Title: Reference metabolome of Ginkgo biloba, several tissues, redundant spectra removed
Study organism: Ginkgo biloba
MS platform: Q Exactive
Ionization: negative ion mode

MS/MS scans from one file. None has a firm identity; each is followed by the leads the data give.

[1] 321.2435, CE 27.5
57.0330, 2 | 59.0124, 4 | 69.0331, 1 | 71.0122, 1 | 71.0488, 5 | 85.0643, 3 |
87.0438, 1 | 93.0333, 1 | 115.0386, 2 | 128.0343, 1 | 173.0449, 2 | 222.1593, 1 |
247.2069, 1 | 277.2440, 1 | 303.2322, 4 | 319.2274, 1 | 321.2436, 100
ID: Ion formula C20H33O3-; adduct and structure open.

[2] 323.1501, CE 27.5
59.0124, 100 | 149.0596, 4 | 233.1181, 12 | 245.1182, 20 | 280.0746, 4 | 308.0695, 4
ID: Ion C17H23O6-, likely [M-H]- of C17H24O6; structure open.

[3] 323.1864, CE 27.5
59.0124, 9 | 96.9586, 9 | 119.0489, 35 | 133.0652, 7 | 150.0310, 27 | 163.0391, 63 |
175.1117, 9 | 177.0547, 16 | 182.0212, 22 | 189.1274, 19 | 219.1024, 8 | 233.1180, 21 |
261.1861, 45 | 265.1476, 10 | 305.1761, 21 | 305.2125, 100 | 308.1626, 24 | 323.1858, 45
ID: Ion formula C18H27O5-; adduct and structure open.

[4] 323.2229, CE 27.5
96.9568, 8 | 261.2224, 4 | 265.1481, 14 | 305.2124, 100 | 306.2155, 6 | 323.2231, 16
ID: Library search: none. Candidate ion formulas, none certain: C19H31O4- (score 0.92, explains 45%). If right, neutral C19H32O4, [M-H]-. Assuming C19H31O4-: assigned ions: 305.2124 C19H29O3-, 261.2224 C18H29O-. Neutral losses: H2O to 305.2124.

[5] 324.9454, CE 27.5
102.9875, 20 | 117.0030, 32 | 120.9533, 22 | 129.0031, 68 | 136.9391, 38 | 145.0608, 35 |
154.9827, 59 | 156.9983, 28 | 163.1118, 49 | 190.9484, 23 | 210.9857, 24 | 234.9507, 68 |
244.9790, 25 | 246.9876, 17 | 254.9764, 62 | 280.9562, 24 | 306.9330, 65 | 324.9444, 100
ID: Reads as inorganic or metal-containing ion. Confidence 0.65.

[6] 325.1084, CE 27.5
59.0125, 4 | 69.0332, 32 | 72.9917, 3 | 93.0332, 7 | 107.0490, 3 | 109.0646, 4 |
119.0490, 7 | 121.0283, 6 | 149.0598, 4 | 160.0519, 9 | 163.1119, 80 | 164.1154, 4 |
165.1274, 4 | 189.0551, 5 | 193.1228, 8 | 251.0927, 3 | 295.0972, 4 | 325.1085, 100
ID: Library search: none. No confident formula.

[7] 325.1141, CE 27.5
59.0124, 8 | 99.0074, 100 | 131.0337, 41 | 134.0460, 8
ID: Best ion formula, uncertain: C12H21O10-.

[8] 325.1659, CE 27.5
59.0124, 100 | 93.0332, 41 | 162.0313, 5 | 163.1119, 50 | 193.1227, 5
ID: Ion C17H25O6-, likely [M-H]- of C17H26O6; structure open.

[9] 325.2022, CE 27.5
57.0332, 7 | 59.0124, 12 | 71.0488, 13 | 97.0281, 7 | 97.0647, 8 | 109.0646, 37 |
134.0461, 30 | 163.1118, 31 | 169.1223, 8 | 181.1229, 7 [C11H17O2-] | 193.1228, 8 [C12H17O2-] | 197.1177, 59 [C11H17O3-] |
211.1335, 75 [C12H19O3-] | 235.1339, 17 [C14H19O3- (C4H10O2 lost)] | 237.1495, 10 [C14H21O3- (C4H8O2 lost)] | 289.1820, 7 [C18H25O3- (2 H2O lost)] | 307.1911, 8 [C18H27O4- (H2O lost)] | 325.2023, 100 [precursor]
ID: Tentatively the lipid FA 18:3;O3 (C18H30O5, [M-H]-). Confidence 0.66.

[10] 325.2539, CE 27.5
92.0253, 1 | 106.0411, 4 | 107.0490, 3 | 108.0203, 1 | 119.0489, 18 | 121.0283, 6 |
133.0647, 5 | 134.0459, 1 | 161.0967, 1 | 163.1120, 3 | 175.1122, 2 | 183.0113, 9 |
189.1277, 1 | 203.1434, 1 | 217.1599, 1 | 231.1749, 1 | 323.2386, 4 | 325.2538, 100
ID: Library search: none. No confident formula. Low-mass fragments fit 108.0203 C4H2N3O-, 106.0411 C5H4N3-, 92.0253 C4H2N3-.

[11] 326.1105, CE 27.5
59.0124, 8 | 134.0460, 100 [C4H8NO4-] | 164.0706, 5
ID: Likely Adenosine, Nc1ncnc2c1ncn2C1OC(CO)C(O)C1O (C10H13N5O4, [M+CH3COO]-). Confidence 0.71.
Ranked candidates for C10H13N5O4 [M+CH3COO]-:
- Adenosine, Nc1ncnc2c1ncn2C1OC(CO)C(O)C1O, p=71%
- something else, p=29%

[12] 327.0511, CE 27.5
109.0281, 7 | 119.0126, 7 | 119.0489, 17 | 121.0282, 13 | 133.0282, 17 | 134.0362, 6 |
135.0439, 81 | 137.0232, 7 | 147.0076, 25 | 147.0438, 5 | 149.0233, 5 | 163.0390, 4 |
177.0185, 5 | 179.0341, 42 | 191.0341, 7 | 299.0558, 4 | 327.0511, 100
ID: Ion formula C17H11O7-; adduct and structure open.

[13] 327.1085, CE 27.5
59.0125, 5 | 81.0331, 68 | 83.0488, 19 | 97.0281, 4 | 111.0438, 59 | 136.0516, 5 |
155.0337, 7 | 199.0241, 100 [C8H7O6-] | 221.1179, 28 [C13H17O3-] | 309.0982, 27 [C15H17O7- (H2O lost)] | 327.1080, 7 [precursor]
ID: Ion C15H19O8-, likely [M-H]- of C15H20O8; structure open. Confidence 0.79.

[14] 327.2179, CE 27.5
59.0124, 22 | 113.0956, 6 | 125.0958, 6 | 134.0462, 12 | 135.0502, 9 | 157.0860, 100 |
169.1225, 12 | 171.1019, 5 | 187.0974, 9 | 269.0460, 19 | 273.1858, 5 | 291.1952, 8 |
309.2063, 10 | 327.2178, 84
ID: Ion formula C18H31O5-; adduct and structure open.

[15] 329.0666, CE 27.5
59.0124, 19 | 108.0203, 44 | 121.0280, 12 | 123.0076, 14 | 123.0439, 42 | 136.0155, 15 |
149.0234, 13 | 151.0024, 12 | 215.0343, 38 [C12H7O4-] | 227.0350, 8 [C13H7O4-] | 243.0296, 17 [C13H7O5- (C4H6O2 lost)] | 258.0533, 38 [C14H10O5-•] |
270.0172, 15 | 271.0253, 9 | 285.0406, 19 [C15H9O6- (C2H4O lost)] | 286.0483, 40 [C15H10O6-•] | 301.0717, 42 [C16H13O6- (CO lost)] | 329.0671, 100 [precursor]
ID: Ion C17H13O7-, likely [M-H]- of C17H14O7; structure open. Confidence 0.97.
